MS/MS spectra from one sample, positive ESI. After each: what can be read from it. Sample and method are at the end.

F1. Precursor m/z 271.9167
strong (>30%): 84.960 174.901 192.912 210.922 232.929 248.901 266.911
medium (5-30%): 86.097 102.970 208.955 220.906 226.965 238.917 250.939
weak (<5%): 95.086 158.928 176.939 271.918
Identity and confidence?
Likely inorganic or metal-containing ion. (p = 0.80). tR 480 s.

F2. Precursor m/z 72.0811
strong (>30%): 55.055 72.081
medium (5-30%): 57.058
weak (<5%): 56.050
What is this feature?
Tentative composition C4H10N+. (p = 0.87). tR 481 s.
Fragment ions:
72.081 C4H10N+ precursor
56.050 C3H6N+ (CH4 lost)
55.055 C4H7+ (NH3 lost)

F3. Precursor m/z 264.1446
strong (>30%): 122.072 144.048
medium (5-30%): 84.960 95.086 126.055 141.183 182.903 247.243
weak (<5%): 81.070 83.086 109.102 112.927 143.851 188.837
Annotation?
Tentative composition C11H22NO6+. This spectrum alone may not be enough to confirm it. tR 483 s.

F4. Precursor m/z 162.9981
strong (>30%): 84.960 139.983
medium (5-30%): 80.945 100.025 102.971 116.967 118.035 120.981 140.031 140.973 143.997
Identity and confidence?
Likely inorganic or metal-containing ion. (p = 0.80). tR 484 s.

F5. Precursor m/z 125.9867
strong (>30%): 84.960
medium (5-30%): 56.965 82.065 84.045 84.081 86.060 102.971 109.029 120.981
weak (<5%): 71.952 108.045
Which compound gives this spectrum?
Probably not a sample metabolite as such: calcium adduct ion, CaC3H4NO2+. (p = 0.65). tR 484 s.

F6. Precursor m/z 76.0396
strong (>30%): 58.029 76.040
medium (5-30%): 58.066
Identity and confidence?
[M+H]+ of C2H5NO2; a weak lead is Glycine, NCC(=O)O or something close to it. Likely class: Carboxylic acids and derivatives. (p = 0.56). tR 485 s.
Structure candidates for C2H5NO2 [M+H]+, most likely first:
Glycine, NCC(=O)O: 0.45
2-hydroxyacetamide, NC(=O)CO: 0.07
Acetohydroxamic acid, CC(=O)NO: 0.06
other: 0.42
Fragment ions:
76.040 C2H6NO2+ precursor
58.029 C2H4NO+ (H2O lost)

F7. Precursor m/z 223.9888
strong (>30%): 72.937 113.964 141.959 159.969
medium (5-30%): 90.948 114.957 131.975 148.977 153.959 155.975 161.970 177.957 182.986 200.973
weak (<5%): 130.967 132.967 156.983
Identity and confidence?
Likely inorganic or metal-containing ion. (p = 0.80). tR 485 s.

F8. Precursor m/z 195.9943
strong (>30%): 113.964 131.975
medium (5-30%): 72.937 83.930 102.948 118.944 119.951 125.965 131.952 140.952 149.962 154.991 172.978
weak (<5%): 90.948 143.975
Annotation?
Likely inorganic or metal-containing ion. (p = 0.80). tR 486 s.

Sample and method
Source: Mus musculus
Mass spectrometer: Q-Exactive
Preparation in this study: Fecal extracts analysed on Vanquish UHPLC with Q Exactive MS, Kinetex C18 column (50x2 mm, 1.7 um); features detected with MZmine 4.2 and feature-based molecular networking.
Material: feces
Genotype: Apoe knockout
Study: ApoEKO IHC mousegut
